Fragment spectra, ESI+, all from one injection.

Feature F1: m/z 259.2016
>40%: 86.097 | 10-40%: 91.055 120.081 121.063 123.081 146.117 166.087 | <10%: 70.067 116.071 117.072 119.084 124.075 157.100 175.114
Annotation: Tentative composition C13H27N2O3+. Class: Carboxylic acids and derivatives. RT = 3.6 min.
Candidates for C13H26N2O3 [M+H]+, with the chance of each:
- Leu-leu-ome, COC(=O)C(CC(C)C)NC(=O)C(N)CC(C)C (15%)
- other (85%)
Assigned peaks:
- 146.117 C7H16NO2+
- 124.075 C7H10NO+
- 123.081 C8H11O+
- 120.081 C8H10N+
- 119.084 C9H11+
- 116.071 C5H10NO2+
- 91.055 C7H7+
- 86.097 C5H12N+

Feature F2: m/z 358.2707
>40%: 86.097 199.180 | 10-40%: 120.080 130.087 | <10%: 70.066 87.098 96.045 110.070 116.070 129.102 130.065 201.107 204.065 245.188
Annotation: [M+H]+ of C18H35N3O4; a weak lead is Leu-leu-leu, CC(C)CC(N)C(=O)NC(CC(C)C)C(=O)NC(CC(C)C)C(=O)O or something close to it. RT = 3.6 min.
Candidates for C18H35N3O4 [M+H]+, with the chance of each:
- Leu-leu-leu, CC(C)CC(N)C(=O)NC(CC(C)C)C(=O)NC(CC(C)C)C(=O)O (19%)
- Ile-Ile-Ile, CCC(C)C(N)C(=O)NC(C(=O)NC(C(=O)O)C(C)CC)C(C)CC (5%)
- other (76%)
Assigned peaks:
- 199.180 C11H23N2O+
- 130.065 C9H8N+
- 129.102 C6H13N2O+
- 120.080 C8H10N+
- 116.070 C5H10NO2+
- 110.070 C5H8N3+
- 96.045 C5H6NO+
- 86.097 C5H12N+

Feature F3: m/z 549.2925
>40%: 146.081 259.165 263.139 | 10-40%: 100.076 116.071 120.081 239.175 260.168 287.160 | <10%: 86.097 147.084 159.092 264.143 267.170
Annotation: Tentative composition C27H41N4O8+. RT = 3.6 min.
Assigned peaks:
- 287.160 C13H23N2O5+
- 267.170 C14H23N2O3+
- 263.139 C14H19N2O3+
- 259.165 C12H23N2O4+
- 239.175 C13H23N2O2+
- 159.092 C10H11N2+
- 146.081 C6H12NO3+
- 120.081 C8H10N+
- 116.071 C5H10NO2+
- 100.076 C5H10NO+
- 86.097 C5H12N+

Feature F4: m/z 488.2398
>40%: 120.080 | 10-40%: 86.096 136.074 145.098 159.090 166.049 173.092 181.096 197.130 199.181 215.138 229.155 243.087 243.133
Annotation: Low-mass fragments fit 120.080 C8H10N+, 86.096 C5H12N+. No formula scored well. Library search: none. RT = 3.7 min

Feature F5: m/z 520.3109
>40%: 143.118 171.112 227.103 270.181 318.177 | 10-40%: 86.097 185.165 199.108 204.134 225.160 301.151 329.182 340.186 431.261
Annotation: Low-mass fragments fit 143.118 C7H15N2O+, 86.097 C5H12N+. No formula scored well. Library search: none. RT = 3.7 min

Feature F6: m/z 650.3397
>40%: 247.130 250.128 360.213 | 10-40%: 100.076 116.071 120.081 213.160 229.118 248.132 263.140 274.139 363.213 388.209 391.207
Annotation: Ion C31H48N5O10+, likely [M+H]+ of C31H47N5O10; structure open. RT = 3.7 min.
Assigned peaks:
- 391.207 C17H31N2O8+
- 363.213 C16H31N2O7+
- 360.213 C16H30N3O6+
- 274.139 C11H20N3O5+
- 263.140 C14H19N2O3+
- 247.130 C10H19N2O5+
- 229.118 C10H17N2O4+
- 213.160 C11H21N2O2+
- 120.081 C8H10N+
- 116.071 C5H10NO2+
- 100.076 C5H10NO+

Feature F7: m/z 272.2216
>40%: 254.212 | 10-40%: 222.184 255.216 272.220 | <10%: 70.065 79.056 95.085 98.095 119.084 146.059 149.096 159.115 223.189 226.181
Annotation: Tentative composition C15H30NO3+. A better scan would help confirm this. RT = 3.7 min.
Assigned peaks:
- 272.220 C15H30NO3+ precursor
- 254.212 C15H28NO2+ loss of H2O
- 226.181 C13H24NO2+ loss of C2H6O
- 222.184 C14H24NO+ loss of CH6O2
- 149.096 C10H13O+
- 119.084 C9H11+
- 95.085 C7H11+
- 70.065 C4H8N+

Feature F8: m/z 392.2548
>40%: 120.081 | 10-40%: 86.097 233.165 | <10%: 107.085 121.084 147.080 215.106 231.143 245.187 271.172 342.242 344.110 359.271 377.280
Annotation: [M+H]+ of C21H33N3O4; a weak lead is Leu-Leu-Phe, CC(C)CC(N)C(=O)NC(CC(C)C)C(=O)NC(Cc1ccccc1)C(=O)O or something close to it. A better scan would help confirm this. RT = 3.9 min.
Candidates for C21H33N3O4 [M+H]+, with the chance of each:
- Leu-Phe-Leu, CC(C)CC(N)C(=O)NC(Cc1ccccc1)C(=O)NC(CC(C)C)C(=O)O (9%)
- Leu-Leu-Phe, CC(C)CC(N)C(=O)NC(CC(C)C)C(=O)NC(Cc1ccccc1)C(=O)O (7%)
- Leu-Phe-Ile, CCC(C)C(NC(=O)C(Cc1ccccc1)NC(=O)C(N)CC(C)C)C(=O)O (3%)
- other (81%)
Assigned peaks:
- 233.165 C14H21N2O+
- 215.106 C14H15O2+
- 147.080 C10H11O+
- 120.081 C8H10N+
- 107.085 C8H11+
- 86.097 C5H12N+

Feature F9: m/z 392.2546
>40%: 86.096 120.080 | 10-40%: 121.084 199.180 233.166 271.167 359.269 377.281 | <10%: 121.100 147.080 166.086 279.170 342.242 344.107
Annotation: [M+H]+ of C21H33N3O4; a weak lead is Leu-Leu-Phe, CC(C)CC(N)C(=O)NC(CC(C)C)C(=O)NC(Cc1ccccc1)C(=O)O or something close to it. RT = 3.9 min.
Candidates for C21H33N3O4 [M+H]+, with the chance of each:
- Leu-Phe-Leu, CC(C)CC(N)C(=O)NC(Cc1ccccc1)C(=O)NC(CC(C)C)C(=O)O (10%)
- Leu-Leu-Phe, CC(C)CC(N)C(=O)NC(CC(C)C)C(=O)NC(Cc1ccccc1)C(=O)O (8%)
- Leu-Phe-Ile, CCC(C)C(NC(=O)C(Cc1ccccc1)NC(=O)C(N)CC(C)C)C(=O)O (4%)
- other (78%)
Assigned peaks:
- 279.170 C15H23N2O3+
- 271.167 C16H21N3O+•
- 233.166 C14H21N2O+
- 199.180 C11H23N2O+
- 166.086 C9H12NO2+
- 147.080 C10H11O+
- 121.100 C9H13+
- 120.080 C8H10N+
- 86.096 C5H12N+

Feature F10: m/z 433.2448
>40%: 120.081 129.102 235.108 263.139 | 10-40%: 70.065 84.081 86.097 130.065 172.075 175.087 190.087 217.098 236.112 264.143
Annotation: Low-mass fragments fit 130.065 C9H8N+, 120.081 C8H10N+, 86.097 C5H12N+, 84.081 C5H10N+, 70.065 C4H8N+. No formula scored well. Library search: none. RT = 3.9 min

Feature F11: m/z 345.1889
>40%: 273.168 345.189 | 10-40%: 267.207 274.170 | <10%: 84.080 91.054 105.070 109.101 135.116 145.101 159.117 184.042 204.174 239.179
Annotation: Ion C15H30NaO7+, likely [M+Na]+ of C15H30O7; structure open. A better scan would help confirm this. RT = 3.9 min.
Candidates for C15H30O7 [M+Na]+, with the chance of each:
- CCCCOCCOCCOCCOCCOCCC(=O)O (33%)
- other (67%)
Assigned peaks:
- 345.189 C15H30NaO7+ precursor
- 159.117 C12H15+
- 145.101 C11H13+
- 135.116 C10H15+
- 109.101 C8H13+
- 105.070 C8H9+
- 91.054 C7H7+

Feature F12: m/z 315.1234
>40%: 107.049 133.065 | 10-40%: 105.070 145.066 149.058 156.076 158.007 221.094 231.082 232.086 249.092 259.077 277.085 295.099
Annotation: Ion C18H19O5+, likely [M+H]+ of C18H18O5; structure open. A better scan would help confirm this. RT = 4.0 min.
Candidates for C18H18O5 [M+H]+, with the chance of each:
- 6-Hydroxyenterolactone, O=C1OCC(Cc2cccc(O)c2)C1Cc1cc(O)ccc1O (11%)
- 7-Hydroxyenterolactone, O=C1OCC(Cc2cccc(O)c2)C1C(O)c1cccc(O)c1 (6%)
- 5-Hydroxyenterolactone, O=C1OCC(Cc2cccc(O)c2)C1Cc1cc(O)cc(O)c1 (4%)
- other (79%)
Assigned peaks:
- 249.092 C17H13O2+ loss of CH6O3
- 221.094 C16H13O+ loss of C2H6O4
- 133.065 C9H9O+
- 107.049 C7H7O+
- 105.070 C8H9+

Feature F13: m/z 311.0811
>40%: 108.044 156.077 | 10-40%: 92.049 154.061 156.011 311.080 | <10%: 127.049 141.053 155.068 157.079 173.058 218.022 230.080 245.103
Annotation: Likely Sulfadimethoxine, COc1cc(NS(=O)(=O)c2ccc(N)cc2)nc(OC)n1 (C12H14N4O4S, [M+H]+). RT = 4.0 min.
Candidates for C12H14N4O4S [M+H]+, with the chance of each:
- Sulfadimethoxine, COc1cc(NS(=O)(=O)c2ccc(N)cc2)nc(OC)n1 (79%)
- sulphamoprine, COc1cc(OC)nc(NS(=O)(=O)c2ccc(N)cc2)n1 (9%)
- Sulfadoxine, COc1ncnc(NS(=O)(=O)c2ccc(N)cc2)c1OC (5%)
- other (7%)
Assigned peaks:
- 311.080 C12H15N4O4S+ precursor
- 245.103 C12H13N4O2+ loss of H2O2S
- 218.022 C6H8N3O4S+ (*S(=O)(=O)Nc1cc(OC)nc(OC)n1)
- 156.077 C6H10N3O2+ (*Nc1cc(OC)nc(OC)n1)
- 156.011 C6H6NO2S+ (*S(=O)(=O)c1ccc(N)cc1)
- 154.061 C6H8N3O2+ (*Nc1cc(OC)nc(OC)n1)
- 127.049 C5H7N2O2+
- 108.044 C6H6NO+
- 92.049 C6H6N+ (*c1ccc(N)cc1)

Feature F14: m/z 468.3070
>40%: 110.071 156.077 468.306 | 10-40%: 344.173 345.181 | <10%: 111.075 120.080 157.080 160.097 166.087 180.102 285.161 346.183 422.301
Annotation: Ion C24H42N3O6+, likely [M+H]+ of C24H41N3O6; structure open. A better scan would help confirm this. RT = 4.0 min.
Assigned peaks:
- 468.306 C24H42N3O6+ precursor
- 422.301 C23H40N3O4+ loss of CH2O2
- 180.102 C10H14NO2+
- 166.087 C9H12NO2+
- 160.097 C7H14NO3+
- 156.077 C6H10N3O2+
- 120.080 C8H10N+
- 110.071 C5H8N3+

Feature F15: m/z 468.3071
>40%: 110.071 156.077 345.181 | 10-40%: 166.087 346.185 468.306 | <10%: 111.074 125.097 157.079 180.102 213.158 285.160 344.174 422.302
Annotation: Ion C24H42N3O6+, likely [M+H]+ of C24H41N3O6; structure open. A better scan would help confirm this. RT = 4.1 min.
Assigned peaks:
- 468.306 C24H42N3O6+ precursor
- 422.302 C23H40N3O4+ loss of CH2O2
- 180.102 C10H14NO2+
- 166.087 C9H12NO2+
- 156.077 C6H10N3O2+
- 110.071 C5H8N3+

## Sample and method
Species: Mus musculus
Acquired on: maXis
Study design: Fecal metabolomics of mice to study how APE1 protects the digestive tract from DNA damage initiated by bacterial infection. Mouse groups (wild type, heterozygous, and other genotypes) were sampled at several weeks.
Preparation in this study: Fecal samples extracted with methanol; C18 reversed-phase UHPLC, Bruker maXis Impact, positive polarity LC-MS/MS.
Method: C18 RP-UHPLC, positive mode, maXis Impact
Extract: methanol
Material: feces
Dataset: SEED Mouse Fecal
